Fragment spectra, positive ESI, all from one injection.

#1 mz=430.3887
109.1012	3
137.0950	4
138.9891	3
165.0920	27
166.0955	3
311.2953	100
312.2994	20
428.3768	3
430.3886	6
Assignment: Composition C25H52NO4+; not identified further. This scan alone may not settle the call. (p = 0.94). Retention 7.4 min.
Peak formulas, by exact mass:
  165.0920 C10H13O2+
  311.2953 C20H39O2+
  430.3886 C25H52NO4+ precursor

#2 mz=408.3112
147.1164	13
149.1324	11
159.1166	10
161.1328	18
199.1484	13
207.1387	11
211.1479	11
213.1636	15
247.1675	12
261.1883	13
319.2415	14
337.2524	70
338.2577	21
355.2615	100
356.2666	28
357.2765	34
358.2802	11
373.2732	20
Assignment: Composition C24H42NO4+; not identified further. Retention 6.1 min.

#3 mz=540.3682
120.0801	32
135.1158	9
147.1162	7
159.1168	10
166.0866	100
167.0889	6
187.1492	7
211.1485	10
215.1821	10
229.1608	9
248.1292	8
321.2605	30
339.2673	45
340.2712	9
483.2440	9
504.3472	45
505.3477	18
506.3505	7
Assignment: [M+H]+ of C33H49NO5, probably Phe-DCA, CC(CCC(=O)NC(Cc1ccccc1)C(=O)O)C1CCC2C3CCC4CC(O)CCC4(C)C3CC(O)C12C. Class: Steroids and steroid derivatives. (p = 0.72). Retention 6.4 min.
Possible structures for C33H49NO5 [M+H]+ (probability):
  Phe-DCA, CC(CCC(=O)NC(Cc1ccccc1)C(=O)O)C1CCC2C3CCC4CC(O)CCC4(C)C3CC(O)C12C 72%
  Phenylalanine conjugated chenodeoxycholic acid, CC(CCC(=O)NC(Cc1ccccc1)C(=O)O)C1CCC2C3C(O)CC4CC(O)CCC4(C)C3CCC12C 4%
  other 24%
Peak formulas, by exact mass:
  120.0801 C8H10N+ phenylalanine immonium
  147.1162 C11H15+
  159.1168 C12H15+
  166.0866 C9H12NO2+
  187.1492 C14H19+
  211.1485 C16H19+
  248.1292 C14H18NO3+
  339.2673 C24H35O+
  504.3472 C33H46NO3+ (loss of 2 H2O)

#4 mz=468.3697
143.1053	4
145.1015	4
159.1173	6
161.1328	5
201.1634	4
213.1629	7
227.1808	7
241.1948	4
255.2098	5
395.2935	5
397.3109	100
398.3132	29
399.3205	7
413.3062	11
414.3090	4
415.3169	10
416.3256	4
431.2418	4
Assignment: [M+NH4]+ of C27H46O5; probably trihydroxycholestanoic acid, CC(CCCC(C)C1CCC2C3C(O)CC4CC(O)CCC4(C)C3CC(O)C12C)C(=O)O or a near isomer. Class: Steroids and steroid derivatives. This scan alone may not settle the call. (p = 0.76). Retention 6.2 min.
Possible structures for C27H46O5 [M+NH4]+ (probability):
  trihydroxycholestanoic acid, CC(CCCC(C)C1CCC2C3C(O)CC4CC(O)CCC4(C)C3CC(O)C12C)C(=O)O 10%
  CCCC1C(O)C2C(CC(O)C3(C)C(C(C)CCC(=O)O)CCC23)C2(C)CCC(O)CC12 6%
  1beta,3alpha,7alpha-trihydroxy-5beta-cholestan-26-oic acid, CC(CCCC(C)C1CCC2C3C(O)CC4CC(O)CC(O)C4(C)C3CCC12C)C(=O)O 5%
  CC(CCCC(C)C1CC(O)C2C3C(O)CC4CC(O)CCC4(C)C3CCC12C)C(=O)O 4%
  other 75%
Peak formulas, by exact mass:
  145.1015 C11H13+
  159.1173 C12H15+
  161.1328 C12H17+
  397.3109 C27H41O2+ (loss of H9NO3)

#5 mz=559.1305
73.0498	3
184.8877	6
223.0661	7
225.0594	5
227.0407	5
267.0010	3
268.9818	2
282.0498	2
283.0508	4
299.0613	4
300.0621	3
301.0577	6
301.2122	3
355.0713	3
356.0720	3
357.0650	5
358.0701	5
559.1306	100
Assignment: Reads as siloxane background ion. This scan alone may not settle the call. (p = 0.91). Retention 8.5 min.

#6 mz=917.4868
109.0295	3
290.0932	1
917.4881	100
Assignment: Ion formula probably C47H74NaO16+. This scan alone may not settle the call. (p = 0.82). Retention 6.3 min.
Peak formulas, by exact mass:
  109.0295 C6H5O2+
  290.0932 C19H14O3+•
  917.4881 C47H74NaO16+ precursor

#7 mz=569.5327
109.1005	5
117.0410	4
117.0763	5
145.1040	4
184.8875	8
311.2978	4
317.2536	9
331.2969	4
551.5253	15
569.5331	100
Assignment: Reads as inorganic or metal-containing ion. This scan alone may not settle the call. (p = 0.78). Retention 8.4 min.

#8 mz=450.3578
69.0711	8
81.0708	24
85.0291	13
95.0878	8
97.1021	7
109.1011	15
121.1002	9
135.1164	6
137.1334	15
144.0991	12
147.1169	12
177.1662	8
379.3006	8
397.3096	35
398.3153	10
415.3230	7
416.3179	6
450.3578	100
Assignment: Composition C27H48NO4+; not identified further. This scan alone may not settle the call. (p = 0.97). Retention 6.6 min.
Peak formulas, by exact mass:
  81.0708 C6H9+
  85.0291 C4H5O2+
  97.1021 C7H13+
  109.1011 C8H13+
  135.1164 C10H15+
  137.1334 C10H17+
  147.1169 C11H15+
  379.3006 C27H39O+ (loss of H9NO3)
  397.3096 C27H41O2+ (loss of 2 H2O + NH3)
  416.3179 C26H42NO3+ (loss of CH6O)
  450.3578 C27H48NO4+ precursor

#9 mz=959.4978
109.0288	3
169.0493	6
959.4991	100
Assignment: Ion formula probably C49H76NaO17+. This scan alone may not settle the call. (p = 0.84). Retention 6.7 min.
Peak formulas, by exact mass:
  109.0288 C6H5O2+
  169.0493 C8H9O4+
  959.4991 C49H76NaO17+ precursor

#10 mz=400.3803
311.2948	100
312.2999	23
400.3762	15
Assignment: [M]+ of C24H50NO3; a weak lead is 2-hydroxyethyl-dimethyl-(2-octadecanoyloxyethyl)azanium, CCCCCCCCCCCCCCCCCC(=O)OCC[N+](C)(C)CCO or something close to it. (p = 0.59). Retention 7.6 min.
Possible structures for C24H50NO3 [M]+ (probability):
  2-hydroxyethyl-dimethyl-(2-octadecanoyloxyethyl)azanium, CCCCCCCCCCCCCCCCCC(=O)OCC[N+](C)(C)CCO 59%
  other 41%
Peak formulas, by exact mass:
  311.2948 C20H39O2+ (loss of C4H11NO)
  400.3762 C24H50NO3+ precursor

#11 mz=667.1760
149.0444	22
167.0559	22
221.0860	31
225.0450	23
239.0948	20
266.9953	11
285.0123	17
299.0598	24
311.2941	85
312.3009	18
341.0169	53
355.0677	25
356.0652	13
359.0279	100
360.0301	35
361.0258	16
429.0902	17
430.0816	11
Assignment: Reads as siloxane background ion. (p = 0.95). Retention 9.5 min.

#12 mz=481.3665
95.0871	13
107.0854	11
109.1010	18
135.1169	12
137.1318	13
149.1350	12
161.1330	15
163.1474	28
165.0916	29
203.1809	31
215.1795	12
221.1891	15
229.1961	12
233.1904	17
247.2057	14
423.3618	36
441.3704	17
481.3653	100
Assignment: C30H50NaO3+; most likely C30H50O3 as [M+Na]+. No structure assigned. (p = 0.85). Retention 7.4 min.
Peak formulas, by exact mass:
  107.0854 C8H11+
  109.1010 C8H13+
  135.1169 C10H15+
  137.1318 C10H17+
  161.1330 C12H17+
  163.1474 C12H19+
  165.0916 C10H13O2+
  215.1795 C16H23+
  229.1961 C17H25+
  233.1904 C16H25O+
  247.2057 C17H27O+
  481.3653 C30H50NaO3+ precursor

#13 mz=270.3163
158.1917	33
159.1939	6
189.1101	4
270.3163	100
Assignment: Composition C18H40N+; not identified further. This scan alone may not settle the call. Retention 6.2 min.

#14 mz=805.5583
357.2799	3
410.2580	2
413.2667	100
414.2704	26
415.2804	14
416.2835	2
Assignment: [M+Na]+ of C48H78O8; a weak lead is CC(CCC(=O)O)C1CCC2C3C(O)CC4CC(OC(=O)CCC(C)C5CCC6C7C(O)CC8CC(O)CCC8(C)C7CC(O)C56C)CCC4(C)C3CCC12C or something close to it. This ion alone may not settle the call. (p = 0.51). Retention 6.1 min.
Peak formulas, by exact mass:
  413.2667 C24H38NaO4+

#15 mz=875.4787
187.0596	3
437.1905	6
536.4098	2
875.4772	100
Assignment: Ion formula probably C45H72NaO15+. This scan alone may not settle the call. (p = 0.77). Retention 5.9 min.
Peak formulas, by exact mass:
  187.0596 C8H11O5+
  437.1905 C33H25O+
  875.4772 C45H72NaO15+ precursor

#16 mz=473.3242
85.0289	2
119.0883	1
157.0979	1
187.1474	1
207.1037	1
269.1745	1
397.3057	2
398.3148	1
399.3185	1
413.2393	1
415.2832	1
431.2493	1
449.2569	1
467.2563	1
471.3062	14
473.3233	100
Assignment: Composition C27H46NaO5+; not identified further. This scan alone may not settle the call. Retention 6.2 min.

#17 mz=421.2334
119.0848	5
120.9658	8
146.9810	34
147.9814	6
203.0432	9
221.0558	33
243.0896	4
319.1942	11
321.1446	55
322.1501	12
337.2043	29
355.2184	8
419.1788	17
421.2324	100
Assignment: [M+Na]+ of C18H39O7P; best candidate, uncertain: Tri(butoxyethyl)phosphate, CCCCOCCOP(=O)(OCCOCCCC)OCCOCCCC. Class: Organic phosphoric acids and derivatives. This scan alone may not settle the call. (p = 0.58). Retention 6.9 min.
Possible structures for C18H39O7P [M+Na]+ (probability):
  Tri(butoxyethyl)phosphate, CCCCOCCOP(=O)(OCCOCCCC)OCCOCCCC 65%
  other 35%
Peak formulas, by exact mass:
  119.0848 C9H11+
  146.9810 C2H5NaO4P+
  221.0558 C6H15NaO5P+
  321.1446 C12H27NaO6P+
  421.2324 C18H39NaO7P+ precursor

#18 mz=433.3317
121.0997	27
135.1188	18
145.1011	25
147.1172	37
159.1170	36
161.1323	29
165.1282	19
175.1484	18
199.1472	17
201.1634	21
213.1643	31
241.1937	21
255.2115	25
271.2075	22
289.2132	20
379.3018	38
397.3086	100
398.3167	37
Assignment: Composition C27H45O4+; not identified further. Retention 6.6 min.

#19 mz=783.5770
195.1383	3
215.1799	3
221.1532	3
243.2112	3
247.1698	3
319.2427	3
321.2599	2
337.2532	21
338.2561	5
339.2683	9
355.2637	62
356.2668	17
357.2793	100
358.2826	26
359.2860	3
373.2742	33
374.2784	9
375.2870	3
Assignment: [M+H]+ of C48H78O8; a weak lead is CC(CCC(=O)O)C1CCC2C3C(O)CC4CC(OC(=O)CCC(C)C5CCC6C7C(O)CC8CC(O)CCC8(C)C7CC(O)C56C)CCC4(C)C3CCC12C or something close to it. (p = 0.52). Retention 6.1 min.
Possible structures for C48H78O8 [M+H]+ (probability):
  CC(CCC(=O)O)C1CCC2C3C(O)CC4CC(OC(=O)CCC(C)C5CCC6C7C(O)CC8CC(O)CCC8(C)C7CC(O)C56C)CCC4(C)C3CCC12C 38%
  CC(CCC(=O)OC1CCC2(C)C(C1)CC(O)C1C2CC(O)C2(C)C(C(C)CCC(=O)O)CCC12)C1CCC2C3CCC4CC(O)CCC4(C)C3CC(O)C12C 10%
  CC(CCC(=O)OC1CCC2(C)C(C1)CC(O)C1C2CC(O)C2(C)C(C(C)CCC(=O)O)CCC12)C1CCC2C3C(O)CC4CC(O)CCC4(C)C3CCC12C 7%
  other 45%
Peak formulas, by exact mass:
  337.2532 C24H33O+
  339.2683 C24H35O+
  355.2637 C24H35O2+
  357.2793 C24H37O2+
  373.2742 C24H37O3+

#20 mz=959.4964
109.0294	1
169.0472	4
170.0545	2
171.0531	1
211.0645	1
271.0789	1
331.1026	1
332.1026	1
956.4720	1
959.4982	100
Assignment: Ion formula probably C49H76NaO17+. This scan alone may not settle the call. (p = 0.84). Retention 6.7 min.
Peak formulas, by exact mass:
  109.0294 C6H5O2+
  169.0472 C6H10NaO4+
  271.0789 C10H16NaO7+
  331.1026 C14H19O9+
  332.1026 C19H17NaO4+•
  959.4982 C49H76NaO17+ precursor

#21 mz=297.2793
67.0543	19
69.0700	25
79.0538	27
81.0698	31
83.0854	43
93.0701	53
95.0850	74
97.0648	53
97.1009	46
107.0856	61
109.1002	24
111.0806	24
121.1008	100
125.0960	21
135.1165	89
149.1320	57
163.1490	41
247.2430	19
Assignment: C19H37O2+; most likely C19H36O2 as [M+H]+. No structure assigned. Class: Fatty Acyls. (p = 0.82). Retention 8.2 min.
Peak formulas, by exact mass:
  67.0543 C5H7+
  69.0700 C5H9+
  79.0538 C6H7+
  81.0698 C6H9+
  83.0854 C6H11+
  93.0701 C7H9+
  95.0850 C7H11+
  97.0648 C6H9O+
  97.1009 C7H13+
  107.0856 C8H11+
  111.0806 C7H11O+
  121.1008 C9H13+
  125.0960 C8H13O+
  135.1165 C10H15+
  149.1320 C11H17+
  163.1490 C12H19+
  247.2430 C18H31+ (loss of CH6O2)

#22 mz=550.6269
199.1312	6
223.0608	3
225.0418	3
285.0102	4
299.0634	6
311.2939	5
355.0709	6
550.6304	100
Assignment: Reads as siloxane background ion. (p = 0.95). Retention 8.5 min.

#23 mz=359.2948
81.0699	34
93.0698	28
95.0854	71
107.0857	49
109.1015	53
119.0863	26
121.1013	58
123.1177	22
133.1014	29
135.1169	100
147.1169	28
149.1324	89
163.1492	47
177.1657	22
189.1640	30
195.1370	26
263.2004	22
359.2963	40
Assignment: [M+H-H2O]+ of C24H40O3; best candidate, uncertain: Lithocholic acid, CC(CCC(=O)O)C1CCC2C3CCC4CC(O)CCC4(C)C3CCC12C. (p = 0.60). Retention 7.0 min.
Possible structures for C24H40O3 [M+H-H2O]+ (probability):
  Lithocholic acid, CC(CCC(=O)O)C1CCC2C3CCC4CC(O)CCC4(C)C3CCC12C 60%
  CC(CCC(=O)O)C1CCC2C3CCC4CCCC(O)C4(C)C3CCC12C 4%
  7alpha-Hydroxy-5beta-cholan-24-oic Acid, CC(CCC(=O)O)C1CCC2C3C(O)CC4CCCCC4(C)C3CCC12C 3%
  other 33%
Peak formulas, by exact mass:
  81.0699 C6H9+
  93.0698 C7H9+
  95.0854 C7H11+
  107.0857 C8H11+
  109.1015 C8H13+
  119.0863 C9H11+
  121.1013 C9H13+
  123.1177 C9H15+
  133.1014 C10H13+
  135.1169 C10H15+
  147.1169 C11H15+
  149.1324 C11H17+
  163.1492 C12H19+
  189.1640 C14H21+
  263.2004 C17H27O2+ (loss of C7H12)
  359.2963 C24H39O2+ precursor

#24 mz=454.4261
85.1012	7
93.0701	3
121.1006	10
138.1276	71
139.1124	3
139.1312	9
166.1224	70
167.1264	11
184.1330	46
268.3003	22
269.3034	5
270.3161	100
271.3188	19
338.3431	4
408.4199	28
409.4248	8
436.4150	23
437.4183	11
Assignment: [M+H]+ of C28H55NO3; a weak lead is 10-(octadecylamino)-10-oxodecanoic acid, CCCCCCCCCCCCCCCCCCNC(=O)CCCCCCCCC(=O)O or something close to it. Class: Fatty Acyls. (p = 0.69). Retention 9.2 min.
Possible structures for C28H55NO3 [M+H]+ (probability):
  10-(octadecylamino)-10-oxodecanoic acid, CCCCCCCCCCCCCCCCCCNC(=O)CCCCCCCCC(=O)O 69%
  other 31%
Peak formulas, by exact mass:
  85.1012 C6H13+
  121.1006 C9H13+
  138.1276 C9H16N+
  166.1224 C10H16NO+
  184.1330 C10H18NO2+
  268.3003 C18H38N+
  270.3161 C18H40N+
  408.4199 C27H54NO+ (loss of CH2O2)
  436.4150 C28H54NO2+ (loss of H2O)

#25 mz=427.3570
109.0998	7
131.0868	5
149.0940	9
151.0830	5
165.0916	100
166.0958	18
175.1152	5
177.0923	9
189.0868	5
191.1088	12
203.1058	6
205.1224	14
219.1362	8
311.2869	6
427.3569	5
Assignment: C29H47O2+; most likely C29H46O2 as [M+H]+. No structure assigned. Class: Prenol lipids. This scan alone may not settle the call. (p = 0.70). Retention 8.3 min.
Possible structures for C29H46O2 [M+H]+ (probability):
  CC(C)=CCCC(C)=CCCC(C)CCCC1(C)CCc2c(C)c(O)c(C)c(C)c2O1 30%
  CC(C)=CCCC(C)=CCCC(C)=CCCC(C)CCc1c(C)c(O)c(C)c(C)c1O 5%
  other 65%
Peak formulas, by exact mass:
  165.0916 C10H13O2+
  205.1224 C13H17O2+
  427.3569 C29H47O2+ precursor

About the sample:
Species: Acinonyx jubatus
Instrument: maXis
Study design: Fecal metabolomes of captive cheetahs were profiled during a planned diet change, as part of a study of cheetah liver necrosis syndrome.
Run details: treatment: diet transition phase 3; extract: 50% methanol; method: C18 UHPLC, maXis Q-TOF, positive mode; material: feces
Dataset: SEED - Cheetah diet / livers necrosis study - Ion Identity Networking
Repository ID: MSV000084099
